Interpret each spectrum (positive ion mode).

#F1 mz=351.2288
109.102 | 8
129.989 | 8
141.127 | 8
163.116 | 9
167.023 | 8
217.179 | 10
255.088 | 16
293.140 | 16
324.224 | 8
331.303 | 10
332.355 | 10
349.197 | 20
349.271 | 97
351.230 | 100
Small ions: 141.127 C9H17O+. Elutes at 580 s.

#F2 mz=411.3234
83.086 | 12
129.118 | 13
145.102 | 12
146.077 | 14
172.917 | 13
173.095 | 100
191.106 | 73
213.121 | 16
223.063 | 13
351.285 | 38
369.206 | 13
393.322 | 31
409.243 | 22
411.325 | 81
Composition C28H43O2+; not identified further. A better scan would help confirm this. Elutes at 623 s.

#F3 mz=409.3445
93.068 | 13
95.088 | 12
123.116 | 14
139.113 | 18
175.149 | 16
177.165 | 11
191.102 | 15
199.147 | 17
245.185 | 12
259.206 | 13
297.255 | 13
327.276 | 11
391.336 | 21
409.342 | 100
Best ion formula, uncertain: C29H45O+. A better scan would help confirm this. Elutes at 597 s.

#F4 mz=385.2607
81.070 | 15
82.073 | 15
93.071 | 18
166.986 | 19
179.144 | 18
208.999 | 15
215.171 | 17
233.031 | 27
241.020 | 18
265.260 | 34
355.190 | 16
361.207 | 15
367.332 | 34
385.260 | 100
Small ions: 81.070 C6H9+. Elutes at 585 s.

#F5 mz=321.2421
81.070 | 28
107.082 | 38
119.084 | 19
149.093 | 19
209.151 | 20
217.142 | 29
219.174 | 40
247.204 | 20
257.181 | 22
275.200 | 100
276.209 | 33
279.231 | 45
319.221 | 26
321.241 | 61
Composition C20H33O3+; not identified further. Elutes at 554 s.

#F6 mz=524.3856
135.114 | 3
135.129 | 4
142.026 | 100 <C2H9NO4P+>
143.024 | 5
145.101 | 3
147.118 | 14
148.118 | 3
149.133 | 3
161.132 | 3
243.207 | 5
273.271 | 3
383.367 | 39
384.377 | 11
522.346 | 3
Likely formula C30H54NO4P ([M+H]+, ion C30H55NO4P+). Elutes at 570 s.
Structure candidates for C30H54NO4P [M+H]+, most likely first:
CC(C)C(C)CCC(C)C1CCC2C3CC=C4CC(OP(=O)(O)OCCN)CCC4(C)C3CCC12C (in silico): 0.09
CC(C)CCCCC(C)C1CCC2C3CC=C4CC(OP(=O)(O)OCCN)CCC4(C)C3CCC12C (in silico): 0.04
not listed: 0.87

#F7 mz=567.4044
121.101 | 2
127.039 | 2
133.100 | 3
145.049 | 16 <C6H9O4+>
177.164 | 4
189.164 | 4 <C14H21+>
201.163 | 9 <C15H21+>
203.179 | 9 <C15H23+>
215.178 | 4
217.195 | 3
423.362 | 100 <C30H47O+ (loss of C6H8O4)>
424.364 | 27
425.368 | 5
567.404 | 3 <C36H55O5+ precursor>
Best ion formula, uncertain: C36H55O5+. Class: Prenol lipids. Elutes at 558 s.
Structure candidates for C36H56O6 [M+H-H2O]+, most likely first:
CC1=C(O)C(=O)CC(OC2CC(C)(C)CC3C4=CCC5C6(C)CCC(O)C(C)(CO)C6CCC5(C)C4(C)CCC23C)O1: 0.14
not listed: 0.86

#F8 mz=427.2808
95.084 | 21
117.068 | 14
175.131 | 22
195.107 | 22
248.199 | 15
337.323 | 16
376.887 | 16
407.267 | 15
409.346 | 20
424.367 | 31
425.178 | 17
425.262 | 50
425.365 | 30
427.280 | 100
No annotation. Elutes at 555 s.

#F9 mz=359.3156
85.100 | 11 <C6H13+>
95.085 | 12 <C7H11+>
99.116 | 7 <C7H15+>
109.101 | 10 <C8H13+>
113.131 | 7
123.117 | 12 <C9H15+>
137.132 | 6 <C10H17+>
209.082 | 6
267.267 | 53 <C18H35O+ (loss of C3H8O3)>
268.270 | 14
285.277 | 8 <C18H37O2+ (loss of C3H6O2)>
341.224 | 6
341.304 | 100 <C21H41O3+ (loss of H2O)>
342.310 | 10
Likely the lipid MG 18:0 (C21H42O4, [M+H]+). Elutes at 630 s.

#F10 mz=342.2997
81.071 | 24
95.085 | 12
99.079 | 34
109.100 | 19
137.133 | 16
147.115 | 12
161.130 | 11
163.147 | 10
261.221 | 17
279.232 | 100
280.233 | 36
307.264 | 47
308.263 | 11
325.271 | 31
Best ion formula, uncertain: C20H40NO3+. Elutes at 617 s.

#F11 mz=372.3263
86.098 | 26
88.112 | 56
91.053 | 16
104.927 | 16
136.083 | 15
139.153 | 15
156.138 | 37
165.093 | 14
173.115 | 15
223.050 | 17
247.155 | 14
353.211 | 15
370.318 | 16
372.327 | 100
Small ions: 156.138 C9H18NO+. Elutes at 614 s.

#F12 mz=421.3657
81.068 | 5
119.087 | 5
123.043 | 95 <C7H7O2+>
163.147 | 5 <C12H19+>
171.146 | 5
277.183 | 5
277.211 | 7
328.214 | 5
361.328 | 5
403.357 | 49 <C27H47O2+ (loss of H2O)>
404.358 | 11
419.226 | 5
419.301 | 11
421.366 | 100 <C27H49O3+ precursor>
Likely formula C27H48O3 ([M+H]+, ion C27H49O3+). Elutes at 634 s.

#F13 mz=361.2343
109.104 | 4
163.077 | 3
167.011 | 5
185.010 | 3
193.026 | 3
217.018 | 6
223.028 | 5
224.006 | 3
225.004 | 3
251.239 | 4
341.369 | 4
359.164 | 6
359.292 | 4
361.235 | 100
Composition C20H34NaO4+; not identified further. A better scan would help confirm this. Elutes at 551 s.

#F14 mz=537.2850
142.024 | 3 <C4H4N3O3+>
407.223 | 3 <C29H29NO+•>
421.239 | 3 <C30H31NO+•>
422.247 | 4 <C30H32NO+ (loss of C3H5N3O2)>
435.254 | 3 <C31H33NO+•>
436.265 | 2
437.267 | 4 <C29H33N4+ (loss of C4H4O3)>
463.249 | 3
509.290 | 9 <C32H37N4O2+ (loss of CO)>
510.292 | 3
521.255 | 3 <C32H33N4O3+ (loss of CH4)>
522.260 | 3 <C32H34N4O3+•>
535.304 | 8
537.285 | 100 <C33H37N4O3+ precursor>
Likely formula C33H36N4O3 ([M+H]+, ion C33H37N4O3+). A better scan would help confirm this. Elutes at 578 s.

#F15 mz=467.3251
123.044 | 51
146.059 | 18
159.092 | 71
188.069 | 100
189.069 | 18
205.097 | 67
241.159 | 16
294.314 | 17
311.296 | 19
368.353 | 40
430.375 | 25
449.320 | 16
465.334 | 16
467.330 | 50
Small ions: 123.044 C7H7O2+. Elutes at 572 s.

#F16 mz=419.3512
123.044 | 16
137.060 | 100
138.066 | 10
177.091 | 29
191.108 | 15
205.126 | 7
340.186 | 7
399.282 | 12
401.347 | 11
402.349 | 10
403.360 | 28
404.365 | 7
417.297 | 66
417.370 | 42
Best ion formula, uncertain: C27H47O3+. Elutes at 628 s.

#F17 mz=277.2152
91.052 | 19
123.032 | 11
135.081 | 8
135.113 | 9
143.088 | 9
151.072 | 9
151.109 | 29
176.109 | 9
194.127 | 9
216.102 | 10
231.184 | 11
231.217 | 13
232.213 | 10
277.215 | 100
Best ion formula, uncertain: C18H29O2+. Possibly formed in the source. Some main peaks are unassigned, so the spectrum may be mixed. Elutes at 587 s.

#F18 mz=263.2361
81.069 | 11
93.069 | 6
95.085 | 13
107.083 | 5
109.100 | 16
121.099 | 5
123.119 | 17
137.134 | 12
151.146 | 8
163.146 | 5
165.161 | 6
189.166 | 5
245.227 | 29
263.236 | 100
Composition C18H31O+; not identified further. A better scan would help confirm this. Elutes at 541 s.

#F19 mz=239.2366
81.068 | 42
83.085 | 43 <C6H11+ (loss of C10H20O)>
85.065 | 14 <C5H9O+ (loss of C11H22)>
85.101 | 36 <C6H13+ (loss of C10H18O)>
86.103 | 10
95.084 | 67 <C7H11+ (loss of C9H20O)>
96.089 | 14
97.098 | 11
99.117 | 21 <C7H15+ (loss of C9H16O)>
109.100 | 100 <C8H13+ (loss of C8H18O)>
113.125 | 12
123.114 | 25
135.972 | 9
239.238 | 45 <C16H31O+ precursor>
Composition C16H31O+; not identified further. Class: Fatty Acyls. A better scan would help confirm this. Elutes at 618 s.
Structure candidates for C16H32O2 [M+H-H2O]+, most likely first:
Palmitic acid, CCCCCCCCCCCCCCCC(=O)O: 0.47
2,3-dimethyltetradecanoic acid, CCCCCCCCCCCC(C)C(C)C(=O)O: 0.05
not listed: 0.48

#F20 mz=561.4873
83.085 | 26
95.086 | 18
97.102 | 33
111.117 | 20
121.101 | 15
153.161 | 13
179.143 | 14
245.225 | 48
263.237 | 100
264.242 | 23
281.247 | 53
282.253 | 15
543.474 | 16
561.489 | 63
Possibly a dimer of the ion at 281.247. Losses from the precursor: H2O to 543.474. Formula candidates: C36H65O4+ (score 0.92, explains 49%). If right, neutral C36H64O4, [M+H]+. Under C36H65O4+: assigned ions: 543.474 C36H63O3+, 281.247 C18H33O2+, 263.237 C18H31O+, 245.225 C18H29+, 179.143 C12H19O+, 121.101 C9H13+, 111.117 C8H15+, 95.086 C7H11+, 83.085 C6H11+. Elutes at 592 s.

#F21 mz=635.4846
137.055 | 1
198.051 | 1
216.061 | 6 <C9H12O6+•>
301.219 | 1
315.191 | 1
321.242 | 2 <C20H33O3+>
331.214 | 1
337.235 | 11 <C20H33O4+>
338.235 | 2
365.302 | 1 <C21H42NaO3+>
614.452 | 1
632.435 | 2
633.441 | 2
635.486 | 100 <C36H68NaO7+ precursor>
Likely formula C36H68O7 ([M+Na]+, ion C36H68NaO7+). Elutes at 620 s.

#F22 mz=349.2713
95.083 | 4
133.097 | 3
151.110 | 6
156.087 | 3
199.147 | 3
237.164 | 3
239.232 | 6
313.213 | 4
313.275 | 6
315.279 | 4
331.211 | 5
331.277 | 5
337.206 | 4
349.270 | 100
Composition C20H38NaO3+; not identified further. This ion alone may not settle the call. Elutes at 576 s.

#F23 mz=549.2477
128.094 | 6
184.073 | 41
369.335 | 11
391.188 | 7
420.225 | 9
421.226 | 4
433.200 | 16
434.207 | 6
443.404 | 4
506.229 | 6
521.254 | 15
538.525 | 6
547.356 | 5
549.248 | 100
Unassigned. Elutes at 564 s.

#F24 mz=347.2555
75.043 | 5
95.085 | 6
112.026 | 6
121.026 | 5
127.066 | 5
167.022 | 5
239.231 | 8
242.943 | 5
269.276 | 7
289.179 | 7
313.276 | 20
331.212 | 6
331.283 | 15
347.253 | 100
Small ions: 95.085 C7H11+, 75.043 C3H7O2+. Elutes at 567 s.

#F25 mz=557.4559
81.069 | 22 <C6H9+>
83.087 | 14
95.086 | 22 <C7H11+>
109.101 | 26 <C8H13+>
123.116 | 24 <C9H15+>
145.087 | 14
166.053 | 24
243.209 | 13 <C18H27+>
261.220 | 9 <C18H29O+>
279.232 | 100 <C18H31O2+>
280.235 | 25
305.247 | 9
313.272 | 12 <C19H37O3+>
557.457 | 29 <C36H61O4+ precursor>
Best ion formula, uncertain: C36H61O4+. Elutes at 554 s.

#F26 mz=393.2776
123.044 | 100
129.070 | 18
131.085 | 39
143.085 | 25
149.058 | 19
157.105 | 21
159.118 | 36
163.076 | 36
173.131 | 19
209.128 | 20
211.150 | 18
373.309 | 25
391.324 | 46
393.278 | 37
Best ion formula, uncertain: C27H37O2+. Elutes at 545 s.

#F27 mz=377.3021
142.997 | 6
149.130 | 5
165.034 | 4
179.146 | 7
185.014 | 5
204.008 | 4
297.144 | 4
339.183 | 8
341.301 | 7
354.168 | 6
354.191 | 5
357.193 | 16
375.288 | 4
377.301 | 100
Best ion formula, uncertain: C22H42NaO3+. This ion alone may not settle the call. Elutes at 632 s.

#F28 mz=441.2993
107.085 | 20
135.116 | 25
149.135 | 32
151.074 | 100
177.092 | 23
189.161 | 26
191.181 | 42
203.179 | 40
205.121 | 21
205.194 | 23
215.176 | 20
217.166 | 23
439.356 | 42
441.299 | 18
Best ion formula, uncertain: C28H41O4+. Elutes at 562 s.

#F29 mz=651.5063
218.154 | 5 <C14H20NO+>
238.248 | 6
294.276 | 5
298.272 | 10 <C18H36NO2+>
326.306 | 6
492.473 | 9
508.475 | 30
509.473 | 11
510.486 | 100 <C32H64NO3+ (loss of C2H8NO4P)>
511.483 | 25
512.498 | 13
588.391 | 5
649.499 | 7
651.514 | 45
Best ion formula, uncertain: C34H72N2O7P+. Elutes at 635 s.

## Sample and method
Organism or sample type: Mus musculus
Acquired on: maXis
Health: autism spectrum disorder model
Study: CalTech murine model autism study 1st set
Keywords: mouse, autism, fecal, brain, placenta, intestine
